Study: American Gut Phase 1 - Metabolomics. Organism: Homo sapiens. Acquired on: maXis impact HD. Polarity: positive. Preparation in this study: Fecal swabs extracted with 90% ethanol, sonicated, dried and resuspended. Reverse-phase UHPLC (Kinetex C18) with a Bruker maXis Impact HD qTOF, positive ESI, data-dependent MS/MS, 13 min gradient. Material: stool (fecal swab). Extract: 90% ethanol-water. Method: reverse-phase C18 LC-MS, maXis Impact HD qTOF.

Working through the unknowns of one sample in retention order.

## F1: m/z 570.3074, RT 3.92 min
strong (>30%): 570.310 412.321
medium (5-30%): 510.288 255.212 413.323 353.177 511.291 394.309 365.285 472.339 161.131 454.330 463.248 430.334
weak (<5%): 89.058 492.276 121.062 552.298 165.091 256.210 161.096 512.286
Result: C29H48NO8S+; most likely C29H47NO8S as [M+H]+. No structure assigned. Class: Steroids and steroid derivatives.
Assigned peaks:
  m/z 161.131 C12H17+
  m/z 255.212 C16H31S+
  m/z 353.177 C19H29O4S+
  m/z 454.330 C26H48NO3S+
  m/z 463.248 C26H39O5S+
  m/z 472.339 C29H46NO4+ (loss of H2O4S)
  m/z 492.276 C27H42NO5S+ (loss of C2H6O3)
  m/z 510.288 C27H44NO6S+ (loss of C2H4O2)
  m/z 552.298 C29H46NO7S+ (loss of H2O)
  m/z 570.310 C29H48NO8S+ (precursor)

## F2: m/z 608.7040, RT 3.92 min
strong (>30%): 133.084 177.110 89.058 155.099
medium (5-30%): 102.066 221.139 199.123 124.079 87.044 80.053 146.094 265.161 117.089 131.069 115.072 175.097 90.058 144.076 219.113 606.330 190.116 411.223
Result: Low-mass fragments fit 89.058 C4H9O2+, 87.044 C4H7O2+. Commonly read as 89.058 (polyethylene glycol unit), though other structures fit. Formula: undetermined. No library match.

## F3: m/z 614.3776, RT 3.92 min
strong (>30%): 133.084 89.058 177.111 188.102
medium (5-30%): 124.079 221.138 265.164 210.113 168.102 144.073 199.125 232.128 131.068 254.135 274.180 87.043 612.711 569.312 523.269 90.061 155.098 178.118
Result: Low-mass fragments fit 89.058 C4H9O2+, 87.043 C4H7O2+. Commonly read as 89.058 (polyethylene glycol unit), though other structures fit. Formula: undetermined. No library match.

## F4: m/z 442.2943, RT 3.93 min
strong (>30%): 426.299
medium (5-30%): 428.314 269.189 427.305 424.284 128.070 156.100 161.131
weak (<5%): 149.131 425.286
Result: Best ion formula, uncertain: C27H40NO4+. A better scan would help confirm this.

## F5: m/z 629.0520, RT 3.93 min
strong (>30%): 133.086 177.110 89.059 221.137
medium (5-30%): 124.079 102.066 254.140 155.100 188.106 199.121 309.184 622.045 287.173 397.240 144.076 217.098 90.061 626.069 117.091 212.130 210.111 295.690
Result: Low-mass fragments fit 117.091 C6H13O2+, 89.059 C4H9O2+. Commonly read as 89.059 (polyethylene glycol unit), though other structures fit. Formula: undetermined. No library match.

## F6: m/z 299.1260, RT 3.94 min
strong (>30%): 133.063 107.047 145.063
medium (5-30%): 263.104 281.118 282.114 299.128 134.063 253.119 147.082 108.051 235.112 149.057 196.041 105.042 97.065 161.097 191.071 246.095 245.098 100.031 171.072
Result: [M+H]+ of C18H18O4; best candidate, uncertain: Enterolactone, O=C1OCC(Cc2cccc(O)c2)C1Cc1cccc(O)c1. A better scan would help confirm this.
Assigned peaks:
  m/z 133.063 C9H9O+
  m/z 145.063 C10H9O+
  m/z 149.057 C9H9O2+
  m/z 253.119 C17H17O2+ (loss of CH2O2)
  m/z 263.104 C18H15O2+ (loss of 2 H2O)
  m/z 299.128 C18H19O4+ (precursor)
Chance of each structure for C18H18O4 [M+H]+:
  Enterolactone, O=C1OCC(Cc2cccc(O)c2)C1Cc1cccc(O)c1 (0.53)
  3,4-bis[(4-hydroxyphenyl)methyl]oxolan-2-one, O=C1OCC(Cc2ccc(O)cc2)C1Cc1ccc(O)cc1 (0.06)
  something else (0.41)

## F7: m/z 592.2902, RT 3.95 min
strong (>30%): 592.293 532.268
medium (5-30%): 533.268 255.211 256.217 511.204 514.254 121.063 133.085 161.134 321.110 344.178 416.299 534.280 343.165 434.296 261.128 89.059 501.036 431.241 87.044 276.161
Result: Losses from the precursor: C2H4O2 to 532.268. Low-mass fragments fit 89.059 C4H9O2+, 87.044 C4H7O2+. Commonly read as 89.059 (polyethylene glycol unit), though other structures fit. Formula: undetermined. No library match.

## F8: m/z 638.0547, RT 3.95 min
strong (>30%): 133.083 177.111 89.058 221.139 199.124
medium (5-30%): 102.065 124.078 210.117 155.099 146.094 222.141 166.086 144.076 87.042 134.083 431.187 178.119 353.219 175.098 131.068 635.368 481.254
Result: Low-mass fragments fit 89.058 C4H9O2+, 87.042 C4H7O2+. Commonly read as 89.058 (polyethylene glycol unit), though other structures fit. Formula: undetermined. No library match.
